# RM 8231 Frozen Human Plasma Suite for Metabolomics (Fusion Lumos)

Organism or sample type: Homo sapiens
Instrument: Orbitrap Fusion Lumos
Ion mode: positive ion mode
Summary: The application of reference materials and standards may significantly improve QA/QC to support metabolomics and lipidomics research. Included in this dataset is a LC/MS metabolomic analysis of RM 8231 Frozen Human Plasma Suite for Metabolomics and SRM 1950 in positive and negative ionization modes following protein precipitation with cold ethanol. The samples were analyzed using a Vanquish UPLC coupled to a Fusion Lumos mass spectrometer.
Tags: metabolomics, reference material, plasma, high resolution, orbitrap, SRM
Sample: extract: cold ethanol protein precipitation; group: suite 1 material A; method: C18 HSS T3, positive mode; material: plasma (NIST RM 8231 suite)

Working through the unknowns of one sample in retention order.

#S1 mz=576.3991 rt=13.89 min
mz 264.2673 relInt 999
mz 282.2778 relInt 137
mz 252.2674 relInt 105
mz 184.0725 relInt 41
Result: A weak lead: LPC 22:2, C30H58NO7P, [M+H]+. This scan alone may not settle the call.
Annotated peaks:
184.0725: C5H15NO4P+
252.2674: C17H34N+
264.2673: C18H34N+
282.2778: C18H36NO+

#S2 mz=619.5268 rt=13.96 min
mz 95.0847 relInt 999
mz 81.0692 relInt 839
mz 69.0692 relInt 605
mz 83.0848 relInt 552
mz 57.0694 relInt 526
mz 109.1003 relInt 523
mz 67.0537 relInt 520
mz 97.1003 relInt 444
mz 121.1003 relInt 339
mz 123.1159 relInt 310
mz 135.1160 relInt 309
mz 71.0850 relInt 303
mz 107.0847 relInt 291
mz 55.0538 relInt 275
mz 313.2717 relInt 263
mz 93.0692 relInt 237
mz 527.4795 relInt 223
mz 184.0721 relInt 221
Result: Likely formula C39H70O5 ([M+H]+, ion C39H71O5+).
Annotated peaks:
55.0538: C4H7+
57.0694: C4H9+
67.0537: C5H7+
69.0692: C5H9+
71.0850: C5H11+
81.0692: C6H9+
83.0848: C6H11+
93.0692: C7H9+
95.0847: C7H11+
97.1003: C7H13+
107.0847: C8H11+
109.1003: C8H13+
121.1003: C9H13+
123.1159: C9H15+
135.1160: C10H15+
184.0721: C9H12O4+•
313.2717: C19H37O3+
527.4795: C36H63O2+

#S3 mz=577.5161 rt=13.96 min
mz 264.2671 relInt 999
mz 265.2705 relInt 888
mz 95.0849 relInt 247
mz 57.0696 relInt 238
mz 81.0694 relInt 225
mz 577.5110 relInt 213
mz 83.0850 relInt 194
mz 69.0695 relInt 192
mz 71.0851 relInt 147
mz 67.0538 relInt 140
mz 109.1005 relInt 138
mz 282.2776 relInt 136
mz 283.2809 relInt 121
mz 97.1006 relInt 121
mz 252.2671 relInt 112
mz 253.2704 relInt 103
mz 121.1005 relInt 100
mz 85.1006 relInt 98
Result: Tentative composition C37H69O4+. Some main peaks are unassigned, so the spectrum may be mixed.

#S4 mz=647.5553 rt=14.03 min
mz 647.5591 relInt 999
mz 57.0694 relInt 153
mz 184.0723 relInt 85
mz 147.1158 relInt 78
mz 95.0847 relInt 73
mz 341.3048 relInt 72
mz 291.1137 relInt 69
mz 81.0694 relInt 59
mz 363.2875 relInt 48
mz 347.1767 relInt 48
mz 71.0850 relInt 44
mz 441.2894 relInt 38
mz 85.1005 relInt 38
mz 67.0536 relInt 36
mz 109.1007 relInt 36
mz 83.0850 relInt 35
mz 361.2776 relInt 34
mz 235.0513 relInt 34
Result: Low-mass fragments fit 147.1158 C11H15+, 109.1007 C8H13+, 95.0847 C7H11+, 85.1005 C6H13+, 83.0850 C6H11+, 81.0694 C6H9+, 71.0850 C5H11+, 67.0536 C5H7+, 57.0694 C4H9+. Formula: undetermined. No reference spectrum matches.

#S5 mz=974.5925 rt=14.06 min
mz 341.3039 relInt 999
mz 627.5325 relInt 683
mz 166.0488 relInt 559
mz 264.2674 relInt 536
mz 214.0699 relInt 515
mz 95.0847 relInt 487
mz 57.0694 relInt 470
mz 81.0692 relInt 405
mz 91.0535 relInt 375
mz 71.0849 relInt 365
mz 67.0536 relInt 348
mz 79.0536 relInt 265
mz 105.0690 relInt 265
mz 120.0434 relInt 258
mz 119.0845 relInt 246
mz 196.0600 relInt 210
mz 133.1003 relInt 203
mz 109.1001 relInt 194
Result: Low-mass fragments fit 133.1003 C10H13+, 119.0845 C9H11+, 109.1001 C8H13+, 105.0690 C8H9+, 95.0847 C7H11+, 91.0535 C7H7+, 81.0692 C6H9+, 79.0536 C6H7+, 71.0849 C5H11+, 67.0536 C5H7+, 57.0694 C4H9+. Formula: undetermined. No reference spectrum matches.

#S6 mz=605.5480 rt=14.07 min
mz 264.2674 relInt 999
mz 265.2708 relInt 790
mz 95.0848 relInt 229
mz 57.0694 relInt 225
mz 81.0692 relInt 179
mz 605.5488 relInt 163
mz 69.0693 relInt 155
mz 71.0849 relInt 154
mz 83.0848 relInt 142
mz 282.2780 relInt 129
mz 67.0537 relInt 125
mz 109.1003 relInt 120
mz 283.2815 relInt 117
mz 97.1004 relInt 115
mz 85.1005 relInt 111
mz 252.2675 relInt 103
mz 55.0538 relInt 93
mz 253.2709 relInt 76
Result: Low-mass fragments fit 109.1003 C8H13+, 97.1004 C7H13+, 95.0848 C7H11+, 85.1005 C6H13+, 83.0848 C6H11+, 81.0692 C6H9+, 71.0849 C5H11+, 69.0693 C5H9+, 67.0537 C5H7+, 57.0694 C4H9+, 55.0538 C4H7+. Formula: undetermined. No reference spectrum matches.

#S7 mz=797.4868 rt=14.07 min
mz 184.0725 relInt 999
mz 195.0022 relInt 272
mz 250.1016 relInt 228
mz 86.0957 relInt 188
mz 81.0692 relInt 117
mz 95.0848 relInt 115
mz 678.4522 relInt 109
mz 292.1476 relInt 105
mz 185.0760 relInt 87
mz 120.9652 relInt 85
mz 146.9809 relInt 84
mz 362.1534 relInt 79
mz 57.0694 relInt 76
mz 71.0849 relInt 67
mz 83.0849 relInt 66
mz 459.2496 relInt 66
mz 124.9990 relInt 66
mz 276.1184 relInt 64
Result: Low-mass fragments fit 95.0848 C7H11+, 86.0957 C5H12N+, 83.0849 C6H11+, 81.0692 C6H9+, 71.0849 C5H11+, 57.0694 C4H9+. Formula: undetermined. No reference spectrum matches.

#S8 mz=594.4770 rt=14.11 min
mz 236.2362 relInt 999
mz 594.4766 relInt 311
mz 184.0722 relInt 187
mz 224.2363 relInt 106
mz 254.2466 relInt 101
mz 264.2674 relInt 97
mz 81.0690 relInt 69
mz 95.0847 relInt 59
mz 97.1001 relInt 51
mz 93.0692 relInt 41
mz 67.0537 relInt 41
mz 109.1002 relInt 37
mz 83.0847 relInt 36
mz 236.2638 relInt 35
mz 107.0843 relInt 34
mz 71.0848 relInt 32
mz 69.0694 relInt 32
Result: Low-mass fragments fit 97.1001 C7H13+, 95.0847 C7H11+, 81.0690 C6H9+. Formula: undetermined. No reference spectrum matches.

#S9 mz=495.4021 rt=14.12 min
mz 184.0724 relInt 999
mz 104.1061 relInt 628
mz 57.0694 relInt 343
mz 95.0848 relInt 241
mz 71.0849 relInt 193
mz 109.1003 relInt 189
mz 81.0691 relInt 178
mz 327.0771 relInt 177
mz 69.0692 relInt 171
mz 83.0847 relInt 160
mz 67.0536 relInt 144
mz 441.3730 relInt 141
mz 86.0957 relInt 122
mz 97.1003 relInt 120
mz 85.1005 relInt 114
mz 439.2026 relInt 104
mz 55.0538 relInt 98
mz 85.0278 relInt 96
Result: Low-mass fragments fit 109.1003 C8H13+, 104.1061 C5H14NO+, 97.1003 C7H13+, 95.0848 C7H11+, 86.0957 C5H12N+, 85.1005 C6H13+, 85.0278 C4H5O2+, 83.0847 C6H11+, 81.0691 C6H9+, 71.0849 C5H11+, 69.0692 C5H9+, 67.0536 C5H7+, 57.0694 C4H9+, 55.0538 C4H7+. Formula: undetermined. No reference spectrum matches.

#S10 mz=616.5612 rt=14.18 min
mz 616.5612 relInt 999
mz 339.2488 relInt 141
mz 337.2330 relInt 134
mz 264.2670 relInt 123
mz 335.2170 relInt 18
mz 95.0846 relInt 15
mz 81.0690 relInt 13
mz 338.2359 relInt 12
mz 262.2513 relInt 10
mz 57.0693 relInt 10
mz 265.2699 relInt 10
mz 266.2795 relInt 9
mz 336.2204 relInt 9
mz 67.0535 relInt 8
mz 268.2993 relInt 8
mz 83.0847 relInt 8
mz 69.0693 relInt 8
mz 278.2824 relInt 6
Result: Low-mass fragments fit 95.0846 C7H11+, 83.0847 C6H11+, 81.0690 C6H9+, 69.0693 C5H9+, 67.0535 C5H7+, 57.0693 C4H9+. Formula: undetermined. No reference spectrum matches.

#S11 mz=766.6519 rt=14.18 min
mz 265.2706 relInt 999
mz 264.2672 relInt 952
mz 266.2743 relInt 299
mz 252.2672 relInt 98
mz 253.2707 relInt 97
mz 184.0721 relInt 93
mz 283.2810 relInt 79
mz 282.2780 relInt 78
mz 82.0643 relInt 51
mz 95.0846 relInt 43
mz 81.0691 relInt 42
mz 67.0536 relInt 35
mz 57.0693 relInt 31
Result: Tentative composition C46H88NO7+. Some main peaks are unassigned, so the spectrum may be mixed.

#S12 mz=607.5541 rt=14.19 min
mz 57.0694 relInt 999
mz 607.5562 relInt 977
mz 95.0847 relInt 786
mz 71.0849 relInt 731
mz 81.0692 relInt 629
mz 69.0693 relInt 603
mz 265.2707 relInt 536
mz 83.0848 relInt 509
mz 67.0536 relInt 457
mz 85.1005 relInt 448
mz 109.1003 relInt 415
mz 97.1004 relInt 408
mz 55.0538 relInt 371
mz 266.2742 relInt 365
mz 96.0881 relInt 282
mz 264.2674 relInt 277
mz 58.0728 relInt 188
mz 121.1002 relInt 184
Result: Low-mass fragments fit 121.1002 C9H13+, 109.1003 C8H13+, 97.1004 C7H13+, 95.0847 C7H11+, 85.1005 C6H13+, 83.0848 C6H11+, 81.0692 C6H9+, 71.0849 C5H11+, 69.0693 C5H9+, 67.0536 C5H7+, 57.0694 C4H9+, 55.0538 C4H7+. Candidate ion formulas, none certain: C41H71N2O+ 0.12. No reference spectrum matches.

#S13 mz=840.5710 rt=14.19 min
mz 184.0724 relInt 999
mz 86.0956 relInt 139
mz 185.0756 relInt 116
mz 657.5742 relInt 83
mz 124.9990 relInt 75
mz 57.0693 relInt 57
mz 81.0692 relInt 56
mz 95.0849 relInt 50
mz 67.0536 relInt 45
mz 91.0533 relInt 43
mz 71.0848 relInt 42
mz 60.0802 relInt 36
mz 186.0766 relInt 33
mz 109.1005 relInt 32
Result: Tentative composition C44H84NNaO10P+. This ion alone may not settle the call.
Annotated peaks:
57.0693: C4H9+
67.0536: C5H7+
71.0848: C5H11+
81.0692: C6H9+
86.0956: C5H12N+
91.0533: C7H7+
95.0849: C7H11+

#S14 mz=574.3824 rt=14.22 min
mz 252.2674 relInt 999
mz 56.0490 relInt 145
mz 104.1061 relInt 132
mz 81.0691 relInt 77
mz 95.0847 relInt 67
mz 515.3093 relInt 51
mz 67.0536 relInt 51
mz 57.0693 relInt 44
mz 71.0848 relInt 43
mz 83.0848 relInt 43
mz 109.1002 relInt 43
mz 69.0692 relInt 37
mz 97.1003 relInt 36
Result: Probably LPC 20:0, C28H58NO7P, as [M+Na]+. This scan alone may not settle the call.
Annotated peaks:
56.0490: C3H6N+
57.0693: C4H9+
67.0536: C5H7+
71.0848: C5H11+
81.0691: C6H9+
83.0848: C6H11+
95.0847: C7H11+
104.1061: C5H14NO+
109.1002: C8H13+
252.2674: C17H34N+

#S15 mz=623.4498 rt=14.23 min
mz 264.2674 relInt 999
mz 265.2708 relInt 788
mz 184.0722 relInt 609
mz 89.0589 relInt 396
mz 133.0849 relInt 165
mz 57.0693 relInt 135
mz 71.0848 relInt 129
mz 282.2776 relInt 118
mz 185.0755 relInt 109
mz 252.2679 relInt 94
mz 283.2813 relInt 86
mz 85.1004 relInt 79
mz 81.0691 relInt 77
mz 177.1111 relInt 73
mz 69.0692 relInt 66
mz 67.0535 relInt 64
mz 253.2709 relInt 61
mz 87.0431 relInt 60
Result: Low-mass fragments fit 133.0849 C6H13O3+, 89.0589 C4H9O2+, 87.0431 C4H7O2+, 85.1004 C6H13+, 81.0691 C6H9+, 71.0848 C5H11+, 69.0692 C5H9+, 67.0535 C5H7+, 57.0693 C4H9+. Formula: undetermined. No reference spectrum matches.

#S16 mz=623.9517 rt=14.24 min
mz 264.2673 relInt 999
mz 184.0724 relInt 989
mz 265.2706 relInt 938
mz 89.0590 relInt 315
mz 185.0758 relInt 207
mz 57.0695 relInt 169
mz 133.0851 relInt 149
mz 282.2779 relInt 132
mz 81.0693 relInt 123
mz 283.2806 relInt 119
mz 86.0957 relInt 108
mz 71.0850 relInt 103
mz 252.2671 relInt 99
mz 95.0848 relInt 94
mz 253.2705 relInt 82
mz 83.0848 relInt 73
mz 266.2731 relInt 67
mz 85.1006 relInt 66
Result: Low-mass fragments fit 133.0851 C6H13O3+, 95.0848 C7H11+, 89.0590 C4H9O2+, 86.0957 C5H12N+, 85.1006 C6H13+, 83.0848 C6H11+, 81.0693 C6H9+, 71.0850 C5H11+, 57.0695 C4H9+. Formula: undetermined. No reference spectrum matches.

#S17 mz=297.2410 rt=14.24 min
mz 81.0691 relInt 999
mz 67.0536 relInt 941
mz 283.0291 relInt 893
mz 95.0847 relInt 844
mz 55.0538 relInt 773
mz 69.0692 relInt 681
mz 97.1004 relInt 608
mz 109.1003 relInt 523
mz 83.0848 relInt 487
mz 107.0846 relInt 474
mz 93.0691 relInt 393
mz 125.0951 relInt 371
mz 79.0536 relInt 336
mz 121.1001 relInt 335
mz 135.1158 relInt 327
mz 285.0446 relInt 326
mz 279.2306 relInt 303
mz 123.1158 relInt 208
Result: A weak lead: FA 18:1;O2, C18H34O4, [M+H-H2O]+.
Annotated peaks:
55.0538: C4H7+
67.0536: C5H7+
69.0692: C5H9+
79.0536: C6H7+
81.0691: C6H9+
83.0848: C6H11+
93.0691: C7H9+
95.0847: C7H11+
97.1004: C7H13+
107.0846: C8H11+
109.1003: C8H13+
121.1001: C9H13+
123.1158: C9H15+
125.0951: C8H13O+
135.1158: C10H15+
279.2306: C18H31O2+

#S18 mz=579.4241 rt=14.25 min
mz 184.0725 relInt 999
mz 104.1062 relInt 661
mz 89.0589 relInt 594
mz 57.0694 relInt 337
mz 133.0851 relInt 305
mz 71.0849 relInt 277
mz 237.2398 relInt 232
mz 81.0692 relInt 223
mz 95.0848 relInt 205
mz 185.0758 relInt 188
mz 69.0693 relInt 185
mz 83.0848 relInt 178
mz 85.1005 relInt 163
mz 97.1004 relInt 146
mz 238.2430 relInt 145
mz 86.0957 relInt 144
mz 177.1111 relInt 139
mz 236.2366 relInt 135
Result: Low-mass fragments fit 133.0851 C6H13O3+, 104.1062 C5H14NO+, 97.1004 C7H13+, 95.0848 C7H11+, 89.0589 C4H9O2+, 86.0957 C5H12N+, 85.1005 C6H13+, 83.0848 C6H11+, 81.0692 C6H9+, 71.0849 C5H11+, 69.0693 C5H9+, 57.0694 C4H9+. Formula: undetermined. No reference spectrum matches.

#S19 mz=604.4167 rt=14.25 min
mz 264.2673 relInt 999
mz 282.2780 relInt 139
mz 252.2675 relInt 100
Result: Candidate ion formulas, none certain: C35H58NO7+ 0.37. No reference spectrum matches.

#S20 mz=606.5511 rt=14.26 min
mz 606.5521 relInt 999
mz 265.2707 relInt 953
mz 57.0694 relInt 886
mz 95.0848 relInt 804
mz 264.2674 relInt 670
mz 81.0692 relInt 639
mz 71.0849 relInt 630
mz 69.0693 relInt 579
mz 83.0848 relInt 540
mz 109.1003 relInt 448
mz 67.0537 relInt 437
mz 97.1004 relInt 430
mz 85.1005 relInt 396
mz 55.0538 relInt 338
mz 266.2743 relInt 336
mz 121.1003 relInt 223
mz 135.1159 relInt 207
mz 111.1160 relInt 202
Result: Low-mass fragments fit 135.1159 C10H15+, 121.1003 C9H13+, 111.1160 C8H15+, 109.1003 C8H13+, 97.1004 C7H13+, 95.0848 C7H11+, 85.1005 C6H13+, 83.0848 C6H11+, 81.0692 C6H9+, 71.0849 C5H11+, 69.0693 C5H9+, 67.0537 C5H7+, 57.0694 C4H9+, 55.0538 C4H7+. Formula: undetermined. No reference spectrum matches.

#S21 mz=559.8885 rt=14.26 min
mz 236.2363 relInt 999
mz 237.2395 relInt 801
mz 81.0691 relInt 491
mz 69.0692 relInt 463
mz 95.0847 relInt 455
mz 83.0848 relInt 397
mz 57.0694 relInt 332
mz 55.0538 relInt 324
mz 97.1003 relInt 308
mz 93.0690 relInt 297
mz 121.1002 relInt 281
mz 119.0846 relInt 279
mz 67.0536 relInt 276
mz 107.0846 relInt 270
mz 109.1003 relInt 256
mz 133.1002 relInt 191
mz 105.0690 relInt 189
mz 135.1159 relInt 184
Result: Low-mass fragments fit 135.1159 C10H15+, 133.1002 C10H13+, 121.1002 C9H13+, 119.0846 C9H11+, 109.1003 C8H13+, 107.0846 C8H11+, 105.0690 C8H9+, 97.1003 C7H13+, 95.0847 C7H11+, 93.0690 C7H9+, 83.0848 C6H11+, 81.0691 C6H9+, 69.0692 C5H9+, 67.0536 C5H7+, 57.0694 C4H9+, 55.0538 C4H7+. Formula: undetermined. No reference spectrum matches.

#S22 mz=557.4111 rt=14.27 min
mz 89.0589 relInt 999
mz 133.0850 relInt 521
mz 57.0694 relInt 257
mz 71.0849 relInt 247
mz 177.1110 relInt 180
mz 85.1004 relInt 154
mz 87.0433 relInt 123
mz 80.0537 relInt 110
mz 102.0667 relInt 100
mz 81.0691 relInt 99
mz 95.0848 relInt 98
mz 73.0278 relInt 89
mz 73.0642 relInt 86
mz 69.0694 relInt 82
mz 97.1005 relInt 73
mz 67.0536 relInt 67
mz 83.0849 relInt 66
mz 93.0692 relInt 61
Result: Low-mass fragments fit 133.0850 C6H13O3+, 97.1005 C7H13+, 95.0848 C7H11+, 93.0692 C7H9+, 89.0589 C4H9O2+, 87.0433 C4H7O2+, 85.1004 C6H13+, 83.0849 C6H11+, 81.0691 C6H9+, 73.0642 C4H9O+, 73.0278 C3H5O2+, 71.0849 C5H11+, 69.0694 C5H9+, 67.0536 C5H7+, 57.0694 C4H9+. Formula: undetermined. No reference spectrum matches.

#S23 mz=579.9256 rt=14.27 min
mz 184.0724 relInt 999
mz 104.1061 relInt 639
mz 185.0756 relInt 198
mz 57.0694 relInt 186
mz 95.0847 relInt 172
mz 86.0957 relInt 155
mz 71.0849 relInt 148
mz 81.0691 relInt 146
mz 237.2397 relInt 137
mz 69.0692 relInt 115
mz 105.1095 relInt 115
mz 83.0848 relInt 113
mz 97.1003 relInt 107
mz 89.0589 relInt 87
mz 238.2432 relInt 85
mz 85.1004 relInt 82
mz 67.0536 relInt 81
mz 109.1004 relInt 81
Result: Low-mass fragments fit 109.1004 C8H13+, 104.1061 C5H14NO+, 97.1003 C7H13+, 95.0847 C7H11+, 89.0589 C4H9O2+, 86.0957 C5H12N+, 85.1004 C6H13+, 83.0848 C6H11+, 81.0691 C6H9+, 71.0849 C5H11+, 69.0692 C5H9+, 67.0536 C5H7+, 57.0694 C4H9+. Formula: undetermined. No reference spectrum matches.

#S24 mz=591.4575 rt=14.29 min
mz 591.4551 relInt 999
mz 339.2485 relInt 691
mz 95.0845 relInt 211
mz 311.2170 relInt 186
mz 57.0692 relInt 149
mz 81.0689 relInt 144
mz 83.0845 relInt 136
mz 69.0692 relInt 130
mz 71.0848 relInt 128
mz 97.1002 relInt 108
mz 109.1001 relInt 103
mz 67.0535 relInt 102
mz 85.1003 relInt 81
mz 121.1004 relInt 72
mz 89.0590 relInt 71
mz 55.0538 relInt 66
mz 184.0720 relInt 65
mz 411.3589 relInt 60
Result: Low-mass fragments fit 121.1004 C9H13+, 109.1001 C8H13+, 97.1002 C7H13+, 95.0845 C7H11+, 89.0590 C4H9O2+, 85.1003 C6H13+, 83.0845 C6H11+, 81.0689 C6H9+, 71.0848 C5H11+, 69.0692 C5H9+, 67.0535 C5H7+, 57.0692 C4H9+, 55.0538 C4H7+. Candidate ion formulas, none certain: C34H64NaO6+ 0.09. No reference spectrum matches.

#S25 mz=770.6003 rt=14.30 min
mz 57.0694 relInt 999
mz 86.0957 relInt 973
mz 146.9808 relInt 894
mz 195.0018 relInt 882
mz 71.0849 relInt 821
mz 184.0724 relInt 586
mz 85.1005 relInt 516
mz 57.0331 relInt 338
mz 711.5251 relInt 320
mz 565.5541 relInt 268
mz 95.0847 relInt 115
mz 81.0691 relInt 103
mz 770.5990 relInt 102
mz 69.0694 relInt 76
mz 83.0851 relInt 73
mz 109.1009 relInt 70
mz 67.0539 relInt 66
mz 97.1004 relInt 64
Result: Likely formula C42H86NO7P ([M+Na]+, ion C42H86NNaO7P+). Likely class: Glycerophospholipids.
Annotated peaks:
57.0331: C3H5O+
57.0694: C4H9+
67.0539: C5H7+
69.0694: C5H9+
71.0849: C5H11+
81.0691: C6H9+
83.0851: C6H11+
85.1005: C6H13+
86.0957: C5H12N+
95.0847: C7H11+
97.1004: C7H13+
109.1009: C8H13+
146.9808: C2H5NaO4P+
195.0018: C3H9NaO6P+
565.5541: C40H71N+•
711.5251: C39H77NaO7P+
770.5990: precursor
